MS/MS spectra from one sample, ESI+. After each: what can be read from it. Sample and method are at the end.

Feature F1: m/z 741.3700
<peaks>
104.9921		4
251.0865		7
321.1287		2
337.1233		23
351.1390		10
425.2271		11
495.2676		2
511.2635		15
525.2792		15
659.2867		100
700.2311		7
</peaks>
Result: Ranked ion formulas (unconfirmed): C41H54N2NaO9+ (89% of fragment height). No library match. Observed at 469 s.

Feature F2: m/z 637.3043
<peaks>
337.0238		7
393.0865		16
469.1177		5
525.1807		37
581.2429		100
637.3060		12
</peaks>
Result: Tentative composition C33H51O8P2+. This ion alone may not settle the call. Estimated probability 0.69. Observed at 481 s.
Assigned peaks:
  337.0238: C11H15O8P2+
  393.0865: C15H23O8P2+
  469.1177: C21H27O8P2+
  525.1807: C25H35O8P2+
  581.2429: C29H43O8P2+ loss of C4H8
  637.3060: C33H51O8P2+ precursor

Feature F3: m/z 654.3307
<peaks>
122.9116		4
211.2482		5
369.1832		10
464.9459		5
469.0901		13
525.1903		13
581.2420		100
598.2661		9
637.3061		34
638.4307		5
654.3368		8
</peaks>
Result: Likely formula C33H50O8P2 ([M+NH4]+, ion C33H54NO8P2+). A better scan would help confirm this. Estimated probability 0.75. Observed at 482 s.
Candidates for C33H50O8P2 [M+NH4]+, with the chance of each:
  CC(C)(C)c1ccc(OP2(=O)OCC3(CO2)COP(=O)(Oc2ccc(C(C)(C)C)cc2C(C)(C)C)OC3)c(C(C)(C)C)c1 28%
  not listed 72%
Assigned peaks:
  369.1832: C19H30O5P+
  581.2420: C29H43O8P2+ loss of C4H11N
  637.3061: C33H51O8P2+ loss of NH3
  654.3368: C33H54NO8P2+ precursor

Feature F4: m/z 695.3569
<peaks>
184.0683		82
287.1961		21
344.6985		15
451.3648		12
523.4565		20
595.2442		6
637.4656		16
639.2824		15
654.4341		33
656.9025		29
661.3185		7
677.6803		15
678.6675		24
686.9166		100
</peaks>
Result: Tentative composition C35H57N2O8P2+. This ion alone may not settle the call. Some main peaks are unassigned, so the spectrum may be mixed. Observed at 482 s.

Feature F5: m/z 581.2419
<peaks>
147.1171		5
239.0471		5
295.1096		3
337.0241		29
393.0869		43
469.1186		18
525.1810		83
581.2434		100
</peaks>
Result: Mass differences fit C4H8 to 525.1810. Fragments with one fitting formula: 147.1171 C11H15+. Ranked ion formulas (unconfirmed): C29H43O8P2+ (100% of fragment height). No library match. Observed at 483 s.

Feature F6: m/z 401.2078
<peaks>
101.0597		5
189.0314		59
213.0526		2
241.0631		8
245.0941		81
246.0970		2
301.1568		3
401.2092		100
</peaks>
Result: Ranked ion formulas (unconfirmed): C20H34O6P+ (92% of fragment height); C25H30NaO3+ (92% of fragment height). If C20H34O6P+: fragment formulas: 245.0941 C11H18O4P+, 241.0631 C11H14O4P+, 189.0314 C7H10O4P+, 101.0597 C5H9O2+. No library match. Observed at 509 s.

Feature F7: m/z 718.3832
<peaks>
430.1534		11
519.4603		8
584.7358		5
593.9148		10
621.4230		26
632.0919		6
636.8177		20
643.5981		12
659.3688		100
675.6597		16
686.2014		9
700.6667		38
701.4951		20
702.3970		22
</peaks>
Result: Tentative composition C35H62NO10P2+. This ion alone may not settle the call. Observed at 511 s.

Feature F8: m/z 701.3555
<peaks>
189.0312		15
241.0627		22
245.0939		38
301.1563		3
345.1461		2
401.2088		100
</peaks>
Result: Tentative composition C35H59O10P2+. Estimated probability 0.75. Observed at 513 s.
Assigned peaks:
  189.0312: C7H10O4P+
  241.0627: C11H14O4P+
  245.0939: C11H18O4P+
  401.2088: C20H34O6P+

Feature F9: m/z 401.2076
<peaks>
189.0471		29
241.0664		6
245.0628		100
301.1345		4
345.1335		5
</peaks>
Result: Tentative composition C22H34KO4+. This ion alone may not settle the call. Some main peaks are unassigned, so the spectrum may be mixed. Observed at 519 s.

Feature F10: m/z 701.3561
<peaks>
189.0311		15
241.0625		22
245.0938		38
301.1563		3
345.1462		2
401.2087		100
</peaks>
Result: Tentative composition C35H59O10P2+. Estimated probability 0.75. Observed at 523 s.
Assigned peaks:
  189.0311: C7H10O4P+
  241.0625: C11H14O4P+
  245.0938: C11H18O4P+
  401.2087: C20H34O6P+

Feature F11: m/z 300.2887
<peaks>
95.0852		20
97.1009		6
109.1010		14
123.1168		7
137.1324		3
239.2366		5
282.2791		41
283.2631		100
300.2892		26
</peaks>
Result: [M+H]+ of C18H37NO2; probably Palmitoylethanolamide, CCCCCCCCCCCCCCCC(=O)NCCO or a near isomer. Estimated probability 0.75. Observed at 531 s.
Candidates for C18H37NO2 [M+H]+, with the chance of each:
  Palmitoylethanolamide, CCCCCCCCCCCCCCCC(=O)NCCO 75%
  2-aminoethyl hexadecanoate, CCCCCCCCCCCCCCCC(=O)OCCN 4%
  not listed 21%
Assigned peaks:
  95.0852: C7H11+
  97.1009: C7H13+
  109.1010: C8H13+
  123.1168: C9H15+
  239.2366: C16H31O+ loss of C2H7NO
  282.2791: C18H36NO+ loss of H2O
  283.2631: C18H35O2+ loss of NH3
  300.2892: C18H38NO2+ precursor

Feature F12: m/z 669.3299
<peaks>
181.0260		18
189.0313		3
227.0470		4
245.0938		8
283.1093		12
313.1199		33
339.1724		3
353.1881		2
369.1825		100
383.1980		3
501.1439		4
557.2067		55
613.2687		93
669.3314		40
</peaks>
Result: Mass differences fit C4H8 to 613.2687. Ranked ion formulas (unconfirmed): C41H46N2NaO5+ (100% of fragment height). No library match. Observed at 532 s.

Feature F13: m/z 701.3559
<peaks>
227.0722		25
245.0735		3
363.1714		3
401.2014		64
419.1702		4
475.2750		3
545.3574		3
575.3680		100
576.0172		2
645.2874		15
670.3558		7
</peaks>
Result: Tentative composition C35H59O10P2+. A better scan would help confirm this. Observed at 533 s.

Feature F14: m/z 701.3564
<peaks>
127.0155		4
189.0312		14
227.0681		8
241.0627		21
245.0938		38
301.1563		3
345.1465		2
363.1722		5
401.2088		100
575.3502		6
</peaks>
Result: Tentative composition C35H59O10P2+. Estimated probability 0.56. Observed at 542 s.
Assigned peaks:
  189.0312: C7H10O4P+
  227.0681: C7H16O6P+
  241.0627: C11H14O4P+
  245.0938: C11H18O4P+
  363.1722: C20H28O4P+
  401.2088: C20H34O6P+
  575.3502: C33H52O6P+

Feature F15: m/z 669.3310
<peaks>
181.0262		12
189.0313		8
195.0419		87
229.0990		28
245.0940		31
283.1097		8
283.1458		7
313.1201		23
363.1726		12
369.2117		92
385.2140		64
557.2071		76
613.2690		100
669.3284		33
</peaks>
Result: Mass differences fit C4H8 to 613.2690. Ranked ion formulas (unconfirmed): C34H55O9P2+ (100% of fragment height). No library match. Observed at 553 s.

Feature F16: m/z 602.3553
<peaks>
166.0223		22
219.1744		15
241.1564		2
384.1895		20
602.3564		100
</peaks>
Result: [M+Na]+ of C34H49N3O5, probably Cn1c(=O)n(Cc2cc(C(C)(C)C)c(O)c(C(C)(C)C)c2)c(=O)n(Cc2cc(C(C)(C)C)c(O)c(C(C)(C)C)c2)c1=O. Class: Benzene and substituted derivatives. Estimated probability 0.77. Observed at 556 s.
Candidates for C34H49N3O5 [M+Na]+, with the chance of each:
  Cn1c(=O)n(Cc2cc(C(C)(C)C)c(O)c(C(C)(C)C)c2)c(=O)n(Cc2cc(C(C)(C)C)c(O)c(C(C)(C)C)c2)c1=O 77%
  not listed 23%
Assigned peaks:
  166.0223: C4H5N3NaO3+
  219.1744: C15H23O+
  241.1564: C15H22NaO+
  384.1895: C19H27N3NaO4+
  602.3564: C34H49N3NaO5+ precursor

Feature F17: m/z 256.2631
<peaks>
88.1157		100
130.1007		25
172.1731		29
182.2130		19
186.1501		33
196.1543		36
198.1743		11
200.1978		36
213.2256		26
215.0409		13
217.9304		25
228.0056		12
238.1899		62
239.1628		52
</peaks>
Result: Tentative composition C16H34NO+. Observed at 568 s.

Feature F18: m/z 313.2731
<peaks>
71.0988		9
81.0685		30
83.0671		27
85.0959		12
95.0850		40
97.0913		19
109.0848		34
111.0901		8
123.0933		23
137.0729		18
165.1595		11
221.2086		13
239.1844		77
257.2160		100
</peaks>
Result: Tentative composition C19H37O3+. Some main peaks are unassigned, so the spectrum may be mixed. Observed at 578 s.

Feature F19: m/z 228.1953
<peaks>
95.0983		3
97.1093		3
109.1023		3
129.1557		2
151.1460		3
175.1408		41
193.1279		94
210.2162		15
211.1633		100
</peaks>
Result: Ion formula C13H26NO2+; adduct and structure open. A better scan would help confirm this. Some main peaks are unassigned, so the spectrum may be mixed. Observed at 585 s.

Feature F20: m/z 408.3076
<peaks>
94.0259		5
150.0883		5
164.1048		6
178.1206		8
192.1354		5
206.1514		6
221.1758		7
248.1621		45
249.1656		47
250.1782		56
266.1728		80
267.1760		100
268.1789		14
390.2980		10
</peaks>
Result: Tentative composition C22H43NNaO4+. This ion alone may not settle the call. Estimated probability 0.69. Observed at 585 s.
Assigned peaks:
  94.0259: C3H5NNaO+
  150.0883: C7H13NNaO+
  164.1048: C8H15NNaO+
  178.1206: C9H17NNaO+
  192.1354: C10H19NNaO+
  206.1514: C11H21NNaO+
  248.1621: C13H23NNaO2+
  250.1782: C13H25NNaO2+
  266.1728: C13H25NNaO3+
  390.2980: C22H41NNaO3+ loss of H2O

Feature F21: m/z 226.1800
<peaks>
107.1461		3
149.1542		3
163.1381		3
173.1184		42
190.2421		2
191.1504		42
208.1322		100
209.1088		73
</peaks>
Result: Ion formula C13H24NO2+; adduct and structure open. A better scan would help confirm this. Some main peaks are unassigned, so the spectrum may be mixed. Observed at 589 s.

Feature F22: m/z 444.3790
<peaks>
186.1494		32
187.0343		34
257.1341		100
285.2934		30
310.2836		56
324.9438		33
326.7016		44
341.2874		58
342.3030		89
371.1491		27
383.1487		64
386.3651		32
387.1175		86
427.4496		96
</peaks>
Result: Tentative composition C24H50N3O4+. A better scan would help confirm this. Some main peaks are unassigned, so the spectrum may be mixed. Observed at 591 s.

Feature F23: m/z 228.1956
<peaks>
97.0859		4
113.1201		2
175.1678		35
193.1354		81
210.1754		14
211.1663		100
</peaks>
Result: Ion formula C13H26NO2+; adduct and structure open. A better scan would help confirm this. Observed at 596 s.

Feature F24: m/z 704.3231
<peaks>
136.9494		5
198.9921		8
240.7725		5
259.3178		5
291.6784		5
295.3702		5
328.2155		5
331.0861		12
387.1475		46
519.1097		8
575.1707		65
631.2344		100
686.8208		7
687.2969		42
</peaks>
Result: Mass differences fit NH3 to 687.2969. No formula scored well. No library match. Observed at 606 s.

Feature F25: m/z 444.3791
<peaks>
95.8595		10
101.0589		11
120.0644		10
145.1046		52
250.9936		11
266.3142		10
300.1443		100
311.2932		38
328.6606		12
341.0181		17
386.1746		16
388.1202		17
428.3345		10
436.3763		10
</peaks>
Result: Likely siloxane background ion. A better scan would help confirm this. Estimated probability 0.93. Observed at 614 s.

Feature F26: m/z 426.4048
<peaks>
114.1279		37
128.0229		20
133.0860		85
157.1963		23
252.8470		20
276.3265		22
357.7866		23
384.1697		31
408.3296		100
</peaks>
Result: Fragments with one fitting formula: 133.0860 C6H13O3+, 114.1279 C7H16N+. Possible markers: 133.0860 (polyethylene glycol unit). No formula scored well. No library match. Observed at 616 s.

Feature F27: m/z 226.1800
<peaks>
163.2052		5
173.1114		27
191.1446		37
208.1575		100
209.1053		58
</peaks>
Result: Ion formula C13H24NO2+; adduct and structure open. A better scan would help confirm this. Some main peaks are unassigned, so the spectrum may be mixed. Observed at 622 s.

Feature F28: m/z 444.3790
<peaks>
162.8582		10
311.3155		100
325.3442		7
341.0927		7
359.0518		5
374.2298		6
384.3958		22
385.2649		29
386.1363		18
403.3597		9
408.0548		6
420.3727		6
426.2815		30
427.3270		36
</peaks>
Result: Likely siloxane background ion. A better scan would help confirm this. Estimated probability 0.93. Observed at 624 s.

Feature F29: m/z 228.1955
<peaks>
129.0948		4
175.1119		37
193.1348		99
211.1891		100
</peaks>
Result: Tentative composition C13H26NO2+. A better scan would help confirm this. Some main peaks are unassigned, so the spectrum may be mixed. Observed at 630 s.

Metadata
Species: Homo sapiens
Mass spectrometer: LTQ Velos ETD
This injection: method: lipidomics LC-MS/MS positive mode; clinical group: reference population (no known metabolic disease); material: cerebrospinal fluid
Study: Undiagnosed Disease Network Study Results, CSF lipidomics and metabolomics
